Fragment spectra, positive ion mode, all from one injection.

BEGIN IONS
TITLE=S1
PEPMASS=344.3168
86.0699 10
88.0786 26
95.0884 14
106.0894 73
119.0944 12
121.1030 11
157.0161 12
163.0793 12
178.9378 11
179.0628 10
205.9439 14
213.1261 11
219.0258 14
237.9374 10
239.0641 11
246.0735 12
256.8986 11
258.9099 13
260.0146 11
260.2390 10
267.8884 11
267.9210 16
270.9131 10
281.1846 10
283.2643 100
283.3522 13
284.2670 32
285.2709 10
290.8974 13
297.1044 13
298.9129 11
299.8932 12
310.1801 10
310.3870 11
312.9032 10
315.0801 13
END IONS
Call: Ion formula probably C20H42NO3+. Some main peaks are unassigned, so the spectrum may be mixed. Observed at 6.7 min.

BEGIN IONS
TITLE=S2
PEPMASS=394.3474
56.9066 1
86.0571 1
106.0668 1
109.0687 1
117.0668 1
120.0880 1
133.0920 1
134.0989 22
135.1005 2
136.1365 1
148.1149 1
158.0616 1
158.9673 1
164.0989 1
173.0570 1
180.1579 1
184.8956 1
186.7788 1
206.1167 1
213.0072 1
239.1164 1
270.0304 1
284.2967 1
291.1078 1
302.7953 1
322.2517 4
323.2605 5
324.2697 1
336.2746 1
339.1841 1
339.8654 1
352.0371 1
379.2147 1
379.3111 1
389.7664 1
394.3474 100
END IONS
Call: The ion is C28H44N+. A better scan would help confirm this. Observed at 9.9 min.

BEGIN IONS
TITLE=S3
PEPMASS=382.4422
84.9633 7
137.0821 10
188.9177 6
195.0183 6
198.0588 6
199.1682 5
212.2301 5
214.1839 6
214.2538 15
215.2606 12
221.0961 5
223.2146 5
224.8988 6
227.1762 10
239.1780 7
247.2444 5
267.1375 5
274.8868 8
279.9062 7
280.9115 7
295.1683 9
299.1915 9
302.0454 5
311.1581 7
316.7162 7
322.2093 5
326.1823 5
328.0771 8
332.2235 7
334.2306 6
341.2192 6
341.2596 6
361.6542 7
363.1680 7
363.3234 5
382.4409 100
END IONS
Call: Ion formula probably C26H56N+. Observed at 8.2 min.

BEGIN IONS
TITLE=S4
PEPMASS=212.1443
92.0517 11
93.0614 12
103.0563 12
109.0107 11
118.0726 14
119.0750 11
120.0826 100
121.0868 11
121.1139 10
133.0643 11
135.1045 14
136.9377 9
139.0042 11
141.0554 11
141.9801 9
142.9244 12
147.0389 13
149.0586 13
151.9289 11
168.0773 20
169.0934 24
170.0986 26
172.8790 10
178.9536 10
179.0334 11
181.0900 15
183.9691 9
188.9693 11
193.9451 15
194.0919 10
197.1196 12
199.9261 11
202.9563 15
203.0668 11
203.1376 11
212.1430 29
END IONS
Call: Precursor loses C3H6 to 170.0986. Ion formula probably C15H18N+. Some main peaks are unassigned, so the spectrum may be mixed. Observed at 7.1 min.

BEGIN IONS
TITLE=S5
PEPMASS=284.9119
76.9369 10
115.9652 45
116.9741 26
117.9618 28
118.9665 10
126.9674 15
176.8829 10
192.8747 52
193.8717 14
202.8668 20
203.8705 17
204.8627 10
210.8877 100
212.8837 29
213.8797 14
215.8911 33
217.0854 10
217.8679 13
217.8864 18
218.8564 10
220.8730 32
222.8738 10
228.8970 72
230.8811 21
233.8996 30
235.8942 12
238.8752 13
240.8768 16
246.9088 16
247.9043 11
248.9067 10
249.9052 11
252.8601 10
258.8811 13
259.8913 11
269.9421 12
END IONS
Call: Likely inorganic or metal-containing ion. Confidence 0.80. Observed at 13.0 min.

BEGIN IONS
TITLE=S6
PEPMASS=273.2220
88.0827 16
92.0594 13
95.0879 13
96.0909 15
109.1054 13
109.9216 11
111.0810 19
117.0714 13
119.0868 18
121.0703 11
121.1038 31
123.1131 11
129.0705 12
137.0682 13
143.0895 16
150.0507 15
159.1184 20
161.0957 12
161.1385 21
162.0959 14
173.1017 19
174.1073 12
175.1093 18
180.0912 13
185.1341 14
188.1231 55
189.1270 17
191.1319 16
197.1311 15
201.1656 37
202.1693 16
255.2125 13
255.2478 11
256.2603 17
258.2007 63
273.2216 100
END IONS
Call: Precursor loses H2O to 255.2125. The ion is C19H29O+. Some main peaks are unassigned, so the spectrum may be mixed. Observed at 8.0 min.

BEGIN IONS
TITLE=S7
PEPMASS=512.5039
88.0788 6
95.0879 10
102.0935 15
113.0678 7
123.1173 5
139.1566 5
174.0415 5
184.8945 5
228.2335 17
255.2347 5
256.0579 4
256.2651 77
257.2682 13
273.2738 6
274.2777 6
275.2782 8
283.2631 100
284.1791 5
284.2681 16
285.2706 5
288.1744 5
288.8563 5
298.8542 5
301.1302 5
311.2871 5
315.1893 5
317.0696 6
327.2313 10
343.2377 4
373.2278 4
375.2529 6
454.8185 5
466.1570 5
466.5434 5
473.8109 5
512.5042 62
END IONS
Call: The ion is C32H66NO3+. A better scan would help confirm this. Observed at 9.1 min.

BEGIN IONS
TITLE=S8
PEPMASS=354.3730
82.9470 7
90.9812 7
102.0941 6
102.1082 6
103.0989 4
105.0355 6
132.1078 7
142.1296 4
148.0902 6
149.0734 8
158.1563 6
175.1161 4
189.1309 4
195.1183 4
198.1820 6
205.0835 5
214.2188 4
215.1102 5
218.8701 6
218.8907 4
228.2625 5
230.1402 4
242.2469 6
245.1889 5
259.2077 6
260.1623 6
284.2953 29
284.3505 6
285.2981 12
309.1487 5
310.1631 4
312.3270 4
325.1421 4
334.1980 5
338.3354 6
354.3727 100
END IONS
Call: Precursor loses C3H6 to 312.3270. Low-mass fragments fit 103.0989 C3H11N4+. Observed at 9.5 min.

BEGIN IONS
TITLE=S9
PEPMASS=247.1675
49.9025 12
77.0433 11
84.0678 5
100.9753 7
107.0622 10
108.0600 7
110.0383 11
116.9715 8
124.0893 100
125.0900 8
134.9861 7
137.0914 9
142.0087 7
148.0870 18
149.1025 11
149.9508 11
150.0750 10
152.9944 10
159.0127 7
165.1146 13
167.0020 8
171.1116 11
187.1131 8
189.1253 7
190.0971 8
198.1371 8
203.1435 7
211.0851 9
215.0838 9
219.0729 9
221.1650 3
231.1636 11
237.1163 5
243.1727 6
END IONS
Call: Ion formula probably C12H19N6+. A better scan would help confirm this. Some main peaks are unassigned, so the spectrum may be mixed. Observed at 8.7 min.

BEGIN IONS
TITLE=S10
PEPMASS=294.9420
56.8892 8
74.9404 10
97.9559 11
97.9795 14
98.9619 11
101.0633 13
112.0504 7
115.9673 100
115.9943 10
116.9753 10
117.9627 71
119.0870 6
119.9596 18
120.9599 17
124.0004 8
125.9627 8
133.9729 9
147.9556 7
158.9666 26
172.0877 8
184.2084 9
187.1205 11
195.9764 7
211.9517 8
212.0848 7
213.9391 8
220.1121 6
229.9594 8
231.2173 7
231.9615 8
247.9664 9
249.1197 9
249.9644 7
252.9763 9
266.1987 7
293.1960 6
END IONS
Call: Likely inorganic or metal-containing ion. Confidence 0.65. Observed at 12.5 min.

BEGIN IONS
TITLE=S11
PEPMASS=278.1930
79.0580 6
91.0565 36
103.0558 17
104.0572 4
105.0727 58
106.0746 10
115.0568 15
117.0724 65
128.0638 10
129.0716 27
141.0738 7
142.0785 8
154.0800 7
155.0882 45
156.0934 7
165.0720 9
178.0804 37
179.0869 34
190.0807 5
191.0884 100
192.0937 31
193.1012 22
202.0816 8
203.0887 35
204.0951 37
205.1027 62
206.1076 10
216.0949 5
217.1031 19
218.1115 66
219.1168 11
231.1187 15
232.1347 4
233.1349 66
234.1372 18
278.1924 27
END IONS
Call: Precursor loses C2H7N to 233.1349. The ion is C20H24N+. A better scan would help confirm this. Some main peaks are unassigned, so the spectrum may be mixed. Observed at 12.4 min.

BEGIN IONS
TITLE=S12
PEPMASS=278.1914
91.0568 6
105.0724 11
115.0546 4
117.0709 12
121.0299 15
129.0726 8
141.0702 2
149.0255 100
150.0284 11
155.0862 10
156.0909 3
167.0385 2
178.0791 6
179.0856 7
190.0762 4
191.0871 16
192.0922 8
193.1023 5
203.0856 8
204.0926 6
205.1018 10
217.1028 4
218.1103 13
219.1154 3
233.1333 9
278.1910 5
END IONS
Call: The ion is C20H24N+. A better scan would help confirm this. Observed at 7.0 min.

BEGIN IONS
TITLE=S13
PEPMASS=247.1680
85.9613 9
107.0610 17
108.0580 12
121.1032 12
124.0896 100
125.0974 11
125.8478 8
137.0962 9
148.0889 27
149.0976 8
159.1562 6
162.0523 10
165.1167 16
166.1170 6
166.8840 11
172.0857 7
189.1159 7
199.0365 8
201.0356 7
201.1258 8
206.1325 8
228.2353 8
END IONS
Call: The ion is C12H19N6+. A better scan would help confirm this. Some main peaks are unassigned, so the spectrum may be mixed. Observed at 9.9 min.

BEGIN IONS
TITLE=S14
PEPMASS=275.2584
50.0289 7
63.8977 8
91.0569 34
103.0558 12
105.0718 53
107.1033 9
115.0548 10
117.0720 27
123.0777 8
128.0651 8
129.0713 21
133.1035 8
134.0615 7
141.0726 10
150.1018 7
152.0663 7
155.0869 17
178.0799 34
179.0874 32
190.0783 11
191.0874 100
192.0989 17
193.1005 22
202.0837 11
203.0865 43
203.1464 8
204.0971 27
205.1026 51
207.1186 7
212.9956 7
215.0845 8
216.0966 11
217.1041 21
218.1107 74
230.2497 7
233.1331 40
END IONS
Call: No annotation. Observed at 8.4 min.

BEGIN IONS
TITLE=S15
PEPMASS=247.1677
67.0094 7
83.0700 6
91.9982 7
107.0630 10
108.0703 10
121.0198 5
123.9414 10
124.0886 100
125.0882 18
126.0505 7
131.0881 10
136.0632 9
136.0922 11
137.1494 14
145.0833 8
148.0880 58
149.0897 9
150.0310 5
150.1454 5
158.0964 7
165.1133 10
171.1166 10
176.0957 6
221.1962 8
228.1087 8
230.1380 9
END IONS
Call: The ion is C12H19N6+. A better scan would help confirm this. Confidence 0.95. Observed at 9.4 min.

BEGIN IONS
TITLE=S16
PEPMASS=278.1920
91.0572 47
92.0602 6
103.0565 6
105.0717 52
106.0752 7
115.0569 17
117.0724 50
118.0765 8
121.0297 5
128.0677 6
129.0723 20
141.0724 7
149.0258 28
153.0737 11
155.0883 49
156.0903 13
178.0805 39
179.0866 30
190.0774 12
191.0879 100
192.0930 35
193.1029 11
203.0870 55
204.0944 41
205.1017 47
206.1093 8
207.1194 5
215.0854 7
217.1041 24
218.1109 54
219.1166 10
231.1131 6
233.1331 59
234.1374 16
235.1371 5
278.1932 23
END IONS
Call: The ion is C20H24N+. A better scan would help confirm this. Observed at 9.2 min.

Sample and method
MS platform: maXis
Sample metadata: method: C18 reverse phase, positive ESI LC-MS/MS; run type: blank
